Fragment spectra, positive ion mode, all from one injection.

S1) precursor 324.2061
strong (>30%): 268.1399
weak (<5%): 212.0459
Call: Ion formula probably C20H26N3O+. This scan alone may not settle the call. Some main peaks are unassigned, so the spectrum may be mixed. Observed at 6.2 min. CE 35.

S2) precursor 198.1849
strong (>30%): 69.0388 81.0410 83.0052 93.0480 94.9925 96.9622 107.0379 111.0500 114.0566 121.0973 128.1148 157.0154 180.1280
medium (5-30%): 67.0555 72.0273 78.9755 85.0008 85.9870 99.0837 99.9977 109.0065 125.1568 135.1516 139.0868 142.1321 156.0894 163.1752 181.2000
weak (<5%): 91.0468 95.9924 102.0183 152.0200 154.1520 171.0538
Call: Ion formula probably C12H24NO+. Some main peaks are unassigned, so the spectrum may be mixed. Observed at 8.2 min. CE 35.

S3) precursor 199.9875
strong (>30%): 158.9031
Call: Likely inorganic or metal-containing ion. This scan alone may not settle the call. Observed at 6.8 min. CE 35.

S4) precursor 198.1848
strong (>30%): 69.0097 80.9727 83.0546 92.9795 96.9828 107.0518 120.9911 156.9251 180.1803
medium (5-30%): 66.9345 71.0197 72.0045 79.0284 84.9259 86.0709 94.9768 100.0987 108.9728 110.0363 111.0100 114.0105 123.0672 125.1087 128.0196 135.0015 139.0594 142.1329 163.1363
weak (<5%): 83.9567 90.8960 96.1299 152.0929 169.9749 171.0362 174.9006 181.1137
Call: No annotation. The spectrum may be mixed. Observed at 6.0 min. CE 35.

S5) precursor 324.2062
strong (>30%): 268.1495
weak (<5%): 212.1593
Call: Ion formula probably C20H26N3O+. This scan alone may not settle the call. Some main peaks are unassigned, so the spectrum may be mixed. Observed at 6.3 min. CE 35.

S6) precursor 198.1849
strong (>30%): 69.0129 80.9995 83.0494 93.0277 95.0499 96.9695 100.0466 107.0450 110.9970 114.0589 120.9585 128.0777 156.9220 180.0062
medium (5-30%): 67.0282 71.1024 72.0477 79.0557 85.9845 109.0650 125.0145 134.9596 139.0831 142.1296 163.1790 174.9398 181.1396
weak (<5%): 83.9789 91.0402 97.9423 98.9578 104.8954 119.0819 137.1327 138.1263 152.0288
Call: Ion formula probably C12H24NO+. Some main peaks are unassigned, so the spectrum may be mixed. Observed at 7.8 min. CE 35.

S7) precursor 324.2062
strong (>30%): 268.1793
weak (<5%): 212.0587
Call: Ion formula probably C20H26N3O+. This scan alone may not settle the call. Observed at 6.4 min. CE 35.

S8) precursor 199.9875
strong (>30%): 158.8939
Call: Likely inorganic or metal-containing ion. This scan alone may not settle the call. Observed at 6.8 min. CE 35.

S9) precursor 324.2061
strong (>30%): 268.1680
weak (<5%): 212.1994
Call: Ion formula probably C20H26N3O+. This scan alone may not settle the call. Observed at 6.4 min. CE 35.

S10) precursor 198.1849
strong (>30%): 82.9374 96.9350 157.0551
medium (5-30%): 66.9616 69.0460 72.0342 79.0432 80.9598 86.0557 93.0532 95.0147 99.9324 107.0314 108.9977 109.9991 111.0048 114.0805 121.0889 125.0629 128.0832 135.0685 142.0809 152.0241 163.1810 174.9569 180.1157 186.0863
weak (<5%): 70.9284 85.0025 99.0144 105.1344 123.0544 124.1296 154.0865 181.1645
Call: Ion formula probably C12H24NO+. Some main peaks are unassigned, so the spectrum may be mixed. The spectrum may be mixed. Observed at 9.3 min. CE 35.

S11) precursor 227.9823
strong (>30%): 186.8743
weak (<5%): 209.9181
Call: Likely inorganic or metal-containing ion. This scan alone may not settle the call. Observed at 8.8 min. CE 35.

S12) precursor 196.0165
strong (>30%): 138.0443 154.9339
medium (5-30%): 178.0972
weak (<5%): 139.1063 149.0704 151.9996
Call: Likely inorganic or metal-containing ion. This scan alone may not settle the call. The spectrum may be mixed. Observed at 5.3 min. CE 35.

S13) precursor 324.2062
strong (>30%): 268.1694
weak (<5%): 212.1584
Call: Ion formula probably C20H26N3O+. This scan alone may not settle the call. Observed at 6.5 min. CE 35.
Fragment ions: 268.1694 C18H22NO+ (loss of C2H4N2)

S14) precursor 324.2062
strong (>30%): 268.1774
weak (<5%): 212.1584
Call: Ion formula probably C20H26N3O+. This scan alone may not settle the call. Some main peaks are unassigned, so the spectrum may be mixed. Observed at 6.3 min. CE 35.

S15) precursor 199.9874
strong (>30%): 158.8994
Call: Likely inorganic or metal-containing ion. This scan alone may not settle the call. Observed at 6.7 min. CE 35.

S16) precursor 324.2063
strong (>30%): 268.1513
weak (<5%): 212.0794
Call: Ion formula probably C20H26N3O+. This scan alone may not settle the call. Some main peaks are unassigned, so the spectrum may be mixed. Observed at 6.3 min. CE 35.

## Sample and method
Listed for the study as a whole: Petroselinum crispum, blank sample
Mass spectrometer: LTQ-FT (Thermo Fisher Scientific)
This injection: cultivar: Paramount; treatment: cultivation shelf grown, 34S labeled; organism: Petroselinum crispum
Title: LC-MS analysis of parsley
